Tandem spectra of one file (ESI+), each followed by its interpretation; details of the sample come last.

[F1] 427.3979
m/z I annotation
95.0850 19 C7H11+
109.1007 26 C8H13+
121.1010 14 C9H13+
123.1166 18 C9H15+
135.1169 27 C10H15+
149.1327 40 C11H17+
163.1482 37 C12H19+
179.1429 19 C12H19O+
189.1639 16 C14H21+
191.1798 72 C14H23+
203.1797 23 C15H23+
205.1953 29 C15H25+
207.1740 23 C14H23O+
217.1957 23 C16H25+
219.2112 48 C16H27+
409.3817 54 C30H49+
410.3854 18
427.3926 100 precursor
Call: Likely formula C30H50O ([M+H]+, ion C30H51O+). This scan alone may not settle the call. (p = 0.71). Observed at 1017 s.

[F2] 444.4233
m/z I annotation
95.0845 17 C7H11+
109.1012 19 C8H13+
123.1153 19 C9H15+
135.1173 17 C10H15+
137.1329 10 C10H17+
149.1320 15 C11H17+
163.1490 38 C12H19+
177.1620 12 C13H21+
191.1796 73 C14H23+
192.1838 11
203.1780 12 C15H23+
205.1958 14 C15H25+
217.1964 19 C16H25+
219.2109 33 C16H27+
409.3812 100 C30H49+
410.3826 32
427.3918 35 C30H51O+
428.3998 12
Call: Likely formula C30H50O ([M+NH4]+, ion C30H54NO+). This scan alone may not settle the call. (p = 0.75). Observed at 1018 s.

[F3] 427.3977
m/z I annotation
95.0847 19 C7H11+
109.1007 26 C8H13+
123.1166 20 C9H15+
135.1171 23 C10H15+
149.1331 38 C11H17+
163.1482 34 C12H19+
177.1637 13 C13H21+
179.1435 17 C12H19O+
189.1642 16 C14H21+
191.1798 71 C14H23+
203.1797 21 C15H23+
205.1950 31 C15H25+
207.1748 21 C14H23O+
217.1954 24 C16H25+
219.2110 49 C16H27+
409.3814 53 C30H49+
410.3846 18
427.3924 100 precursor
Call: Likely formula C30H50O ([M+H]+, ion C30H51O+). This scan alone may not settle the call. (p = 0.78). Observed at 1018 s.

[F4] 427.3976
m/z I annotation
95.0849 18 C7H11+
109.1008 28 C8H13+
121.1010 13 C9H13+
123.1163 20 C9H15+
135.1169 22 C10H15+
149.1327 41 C11H17+
163.1482 39 C12H19+
177.1641 29 C13H21+
189.1638 15 C14H21+
191.1795 56 C14H23+
203.1795 23 C15H23+
205.1951 29 C15H25+
207.1748 16 C14H23O+
217.1951 19 C16H25+
219.2112 47 C16H27+
409.3810 47 C30H49+
410.3856 15
427.3918 100 precursor
Call: Likely formula C30H50O ([M+H]+, ion C30H51O+). This scan alone may not settle the call. (p = 0.83). Observed at 1019 s.

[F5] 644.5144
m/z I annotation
167.0711 3
193.0499 6 C10H9O4+
195.0649 7 C10H11O4+
211.0600 19 C10H11O5+
213.0766 100 C10H13O5+
214.0793 11
231.0864 36 C10H15O6+
232.0900 4
253.0709 10 C12H13O6+
271.0811 3
309.1324 3
325.2003 3
327.1432 3
343.2111 26 C18H31O6+
344.2145 5
383.2075 4
455.3342 17 C26H47O6+
456.3366 4
Call: Tentative composition C36H70NO8+. This scan alone may not settle the call. (p = 0.73). Observed at 1020 s.

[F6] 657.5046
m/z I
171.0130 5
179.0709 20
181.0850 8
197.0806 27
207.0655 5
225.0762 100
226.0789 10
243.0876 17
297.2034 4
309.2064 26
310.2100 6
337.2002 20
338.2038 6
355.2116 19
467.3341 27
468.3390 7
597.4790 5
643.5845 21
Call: Candidate ion formulas, none certain: C41H69O6+ (88% of fragment height). Observed at 1022 s.

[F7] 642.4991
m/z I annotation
137.0603 3
165.0547 4
183.0651 3
193.0500 6 C10H9O4+
211.0607 100 C10H11O5+
212.0638 13
213.0756 18 C10H13O5+
229.0719 7 C10H13O6+
231.0854 4
253.0700 13 C12H13O6+
309.1327 7 C16H21O6+
323.1846 9 C18H27O5+
341.1951 7 C18H29O6+
343.2086 3
383.2057 6
453.3194 10 C26H45O6+
454.3224 3
455.3337 3
Call: Tentative composition C36H68NO8+. This scan alone may not settle the call. (p = 0.72). Observed at 1023 s.

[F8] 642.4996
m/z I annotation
165.0547 5 C9H9O3+
183.0643 3
193.0492 8 C10H9O4+
211.0607 100 C10H11O5+
212.0636 9
213.0746 10 C10H13O5+
229.0714 18 C10H13O6+
253.0701 17 C12H13O6+
309.1324 8 C16H21O6+
323.1849 14 C18H27O5+
324.1877 2
327.1419 3
341.1947 13 C18H29O6+
342.1999 3
383.2062 3
439.2629 2
453.3196 19 C26H45O6+
454.3206 4
Call: Tentative composition C36H68NO8+. This scan alone may not settle the call. (p = 0.67). Observed at 1025 s.

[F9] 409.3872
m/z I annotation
95.0850 19 C7H11+
109.1009 28 C8H13+
121.1007 13 C9H13+
123.1169 16 C9H15+
135.1168 21 C10H15+
137.1323 10 C10H17+
149.1326 41 C11H17+
163.1485 17 C12H19+
177.1636 9 C13H21+
189.1637 10 C14H21+
191.1798 78 C14H23+
192.1825 13
203.1797 34 C15H23+
205.1957 51 C15H25+
206.1987 9
217.1954 24 C16H25+
219.2106 13 C16H27+
409.3825 100 precursor
Call: Composition C30H49+; not identified further. This scan alone may not settle the call. (p = 0.98). Observed at 1025 s.

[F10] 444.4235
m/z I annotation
95.0852 7 C7H11+
109.1002 10 C8H13+
123.1175 9 C9H15+
135.1159 7 C10H15+
149.1326 18 C11H17+
163.1478 9 C12H19+
189.1640 6 C14H21+
191.1792 62 C14H23+
192.1837 9
203.1781 17 C15H23+
205.1949 33 C15H25+
206.1982 5
217.1943 16 C16H25+
219.2099 12 C16H27+
409.3813 100 C30H49+
410.3843 35
427.3928 25 C30H51O+
428.3947 9
Call: Likely formula C30H50O ([M+NH4]+, ion C30H54NO+). This scan alone may not settle the call. (p = 0.88). Observed at 1026 s.

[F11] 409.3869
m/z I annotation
95.0848 16 C7H11+
107.0851 8 C8H11+
109.1007 25 C8H13+
121.1010 12 C9H13+
123.1163 15 C9H15+
135.1167 18 C10H15+
137.1327 8 C10H17+
149.1325 39 C11H17+
163.1479 18 C12H19+
189.1637 8 C14H21+
191.1800 79 C14H23+
192.1822 12
203.1795 29 C15H23+
205.1953 50 C15H25+
206.1982 8
217.1952 24 C16H25+
219.2102 15 C16H27+
409.3818 100 precursor
Call: Composition C30H49+; not identified further. This scan alone may not settle the call. (p = 0.94). Observed at 1026 s.

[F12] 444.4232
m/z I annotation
95.0848 8 C7H11+
109.1003 13 C8H13+
123.1159 8 C9H15+
135.1165 10 C10H15+
149.1325 21 C11H17+
163.1478 8 C12H19+
189.1627 6 C14H21+
191.1790 63 C14H23+
192.1833 10
203.1796 16 C15H23+
205.1948 34 C15H25+
206.1977 6
217.1938 14 C16H25+
219.2105 15 C16H27+
409.3810 100 C30H49+
410.3846 35
427.3914 20 C30H51O+
428.3942 8
Call: Likely formula C30H50O ([M+NH4]+, ion C30H54NO+). This scan alone may not settle the call. (p = 0.86). Observed at 1027 s.

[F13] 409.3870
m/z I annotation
95.0847 16 C7H11+
107.0850 8 C8H11+
109.1008 28 C8H13+
121.1009 14 C9H13+
123.1168 17 C9H15+
135.1165 19 C10H15+
137.1320 9 C10H17+
149.1325 43 C11H17+
163.1483 20 C12H19+
189.1632 9 C14H21+
191.1796 83 C14H23+
192.1828 13
203.1797 30 C15H23+
205.1952 53 C15H25+
206.1991 10
217.1952 24 C16H25+
219.2104 15 C16H27+
409.3820 100 precursor
Call: Composition C30H49+; not identified further. This scan alone may not settle the call. (p = 0.93). Observed at 1027 s.

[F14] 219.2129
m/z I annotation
69.9266 3
81.0689 5 C6H9+
95.0872 9 C7H11+
107.0506 5
107.0879 12
109.1015 11 C8H13+
121.1021 17 C9H13+
123.1161 11 C9H15+
135.1176 12 C10H15+
137.1312 12 C10H17+
149.1323 22 C11H17+
150.1295 3
163.1476 37 C12H19+
164.1559 7
175.1521 4
177.1618 7 C13H21+
203.1505 7
219.2100 100 precursor
Call: Composition C16H27+; not identified further. This scan alone may not settle the call. (p = 0.95). Observed at 1028 s.

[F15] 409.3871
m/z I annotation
95.0852 15 C7H11+
107.0848 7 C8H11+
109.1009 25 C8H13+
121.1010 13 C9H13+
123.1165 15 C9H15+
135.1166 19 C10H15+
137.1316 8 C10H17+
149.1326 41 C11H17+
163.1478 17 C12H19+
189.1640 8 C14H21+
191.1799 80 C14H23+
192.1824 12
203.1794 29 C15H23+
205.1952 52 C15H25+
206.1985 8
217.1951 24 C16H25+
219.2106 14 C16H27+
409.3818 100 precursor
Call: Composition C30H49+; not identified further. This scan alone may not settle the call. (p = 0.92). Observed at 1028 s.

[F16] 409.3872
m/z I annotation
95.0849 15 C7H11+
107.0847 7 C8H11+
109.1010 25 C8H13+
121.1005 11 C9H13+
123.1165 14 C9H15+
135.1168 17 C10H15+
137.1326 8 C10H17+
149.1324 39 C11H17+
163.1481 17 C12H19+
189.1635 9 C14H21+
191.1798 76 C14H23+
192.1827 11
203.1795 28 C15H23+
205.1953 47 C15H25+
206.1983 9
217.1955 23 C16H25+
219.2102 13 C16H27+
409.3819 100 precursor
Call: Tentative composition C30H49+. This scan alone may not settle the call. (p = 0.84). Observed at 1029 s.

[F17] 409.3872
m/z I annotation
95.0849 16 C7H11+
109.1005 24 C8H13+
121.1007 13 C9H13+
123.1162 14 C9H15+
135.1165 19 C10H15+
137.1319 8 C10H17+
149.1327 39 C11H17+
163.1481 18 C12H19+
177.1638 8 C13H21+
189.1634 9 C14H21+
191.1798 77 C14H23+
192.1830 11
203.1793 31 C15H23+
205.1951 48 C15H25+
206.1986 8
217.1950 23 C16H25+
219.2109 13 C16H27+
409.3817 100 precursor
Call: Tentative composition C30H49+. This scan alone may not settle the call. (p = 0.75). Observed at 1030 s.

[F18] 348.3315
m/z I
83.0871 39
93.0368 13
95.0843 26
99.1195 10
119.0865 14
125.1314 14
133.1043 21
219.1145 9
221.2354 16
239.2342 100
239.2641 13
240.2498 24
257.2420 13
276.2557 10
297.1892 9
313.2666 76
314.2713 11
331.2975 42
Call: Small ions: 125.1314 C9H17+, 83.0871 C6H11+. Observed at 1031 s.

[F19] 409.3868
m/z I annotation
95.0852 19 C7H11+
107.0848 8 C8H11+
109.1007 26 C8H13+
121.1008 14 C9H13+
123.1163 14 C9H15+
135.1169 19 C10H15+
137.1324 9 C10H17+
149.1326 39 C11H17+
163.1482 22 C12H19+
177.1636 13 C13H21+
189.1641 11 C14H21+
191.1797 68 C14H23+
192.1832 11
203.1798 33 C15H23+
205.1954 37 C15H25+
217.1954 27 C16H25+
219.2100 12 C16H27+
409.3817 100 precursor
Call: Tentative composition C30H49+. This scan alone may not settle the call. (p = 0.76). Observed at 1032 s.

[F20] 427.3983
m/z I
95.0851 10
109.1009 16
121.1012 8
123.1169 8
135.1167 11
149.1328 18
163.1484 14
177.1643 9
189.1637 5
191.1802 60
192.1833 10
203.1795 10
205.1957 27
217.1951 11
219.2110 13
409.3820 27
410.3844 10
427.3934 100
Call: Candidate ion formulas, none certain: C30H51O+ (88% of fragment height). Small ions: 163.1484 C12H19+, 149.1328 C11H17+. Observed at 1032 s.

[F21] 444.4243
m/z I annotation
95.0848 12 C7H11+
109.1009 21 C8H13+
121.1007 9 C9H13+
123.1165 12 C9H15+
135.1165 13 C10H15+
149.1327 27 C11H17+
163.1481 26 C12H19+
189.1639 15 C14H21+
191.1801 100 C14H23+
192.1829 17
203.1791 26 C15H23+
205.1953 28 C15H25+
217.1951 20 C16H25+
219.2108 27 C16H27+
409.3817 78 C30H49+
410.3847 29
427.3929 77 C30H51O+
428.3960 29
Call: Likely formula C30H50O ([M+NH4]+, ion C30H54NO+). This scan alone may not settle the call. (p = 0.79). Observed at 1032 s.

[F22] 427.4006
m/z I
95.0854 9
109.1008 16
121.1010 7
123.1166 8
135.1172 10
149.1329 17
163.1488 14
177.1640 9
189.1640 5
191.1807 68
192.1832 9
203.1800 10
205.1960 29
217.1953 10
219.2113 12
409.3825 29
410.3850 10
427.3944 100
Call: Small ions: 163.1488 C12H19+, 149.1329 C11H17+, 135.1172 C10H15+. Observed at 1033 s.

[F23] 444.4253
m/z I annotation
95.0849 12 C7H11+
109.1006 17 C8H13+
121.1010 9 C9H13+
123.1165 11 C9H15+
135.1168 10 C10H15+
149.1326 27 C11H17+
163.1486 25 C12H19+
189.1637 17 C14H21+
191.1803 100 C14H23+
192.1828 17
203.1799 25 C15H23+
205.1955 26 C15H25+
217.1954 20 C16H25+
219.2107 28 C16H27+
409.3826 82 C30H49+
410.3853 30
427.3928 69 C30H51O+
428.3955 25
Call: Tentative composition C30H54NO+. This scan alone may not settle the call. (p = 0.69). Observed at 1034 s.

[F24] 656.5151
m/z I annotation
151.0756 3
179.0700 5 C10H11O3+
197.0812 6 C10H13O4+
207.0651 3
225.0767 100 C11H13O5+
226.0791 13
337.2006 7 C19H29O5+
355.2101 5 C19H31O6+
467.3355 22 C27H47O6+
468.3384 6
Call: Likely formula C37H66O8 ([M+NH4]+, ion C37H70NO8+). This scan alone may not settle the call. (p = 0.72). Observed at 1034 s.

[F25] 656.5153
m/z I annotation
151.0755 2
179.0708 5 C10H11O3+
197.0812 6 C10H13O4+
207.0654 3
225.0767 100 C11H13O5+
226.0793 13
337.2001 8 C19H29O5+
355.2101 5 C19H31O6+
467.3353 24 C27H47O6+
468.3392 8
Call: Likely formula C37H66O8 ([M+NH4]+, ion C37H70NO8+). This scan alone may not settle the call. (p = 0.72). Observed at 1035 s.

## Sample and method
Organism: Euphorbia abdelkuri
Mass spectrometer: Maxis II q-TOF
Preparation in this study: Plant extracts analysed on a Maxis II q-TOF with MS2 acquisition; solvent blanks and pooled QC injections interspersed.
Project: Various plant parts
